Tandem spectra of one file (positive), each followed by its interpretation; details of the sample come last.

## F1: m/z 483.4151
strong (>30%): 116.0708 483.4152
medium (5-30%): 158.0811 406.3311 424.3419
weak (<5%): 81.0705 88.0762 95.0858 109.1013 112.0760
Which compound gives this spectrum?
Peaks explained: 424.3419 C25H46NO4+, 406.3311 C25H44NO3+, 158.0811 C7H12NO3+, 116.0708 C5H10NO2+, 112.0760 C6H10NO+, 88.0762 C4H10NO+. Ion formula probably C28H55N2O4+. Retention time: 616 s.

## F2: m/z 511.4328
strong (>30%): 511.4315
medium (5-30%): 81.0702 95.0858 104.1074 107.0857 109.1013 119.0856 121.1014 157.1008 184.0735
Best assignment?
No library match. No formula scored well. Small ions: 121.1014 C9H13+, 119.0856 C9H11+, 109.1013 C8H13+, 107.0857 C8H11+, 104.1074 C5H14NO+, 95.0858 C7H11+, 81.0702 C6H9+. Often a marker: 104.1074 (choline); isomers are possible. Retention time: 625 s.

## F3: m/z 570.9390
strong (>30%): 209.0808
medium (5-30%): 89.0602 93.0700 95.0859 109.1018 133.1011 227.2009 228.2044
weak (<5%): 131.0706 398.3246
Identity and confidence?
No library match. No formula scored well. Small ions: 133.1011 C10H13+, 109.1018 C8H13+, 95.0859 C7H11+, 93.0700 C7H9+, 89.0602 C4H9O2+. Retention time: 628 s.

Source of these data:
Source given for the study: environmental samples
Mass spectrometer: Q Exactive
Preparation in this study: Seawater solid-phase extraction on PPL cartridges, analysed by untargeted LC-MS/MS on a Q Exactive.
Material: coastal sea water DOM
Extract: PPL solid-phase extraction
Study: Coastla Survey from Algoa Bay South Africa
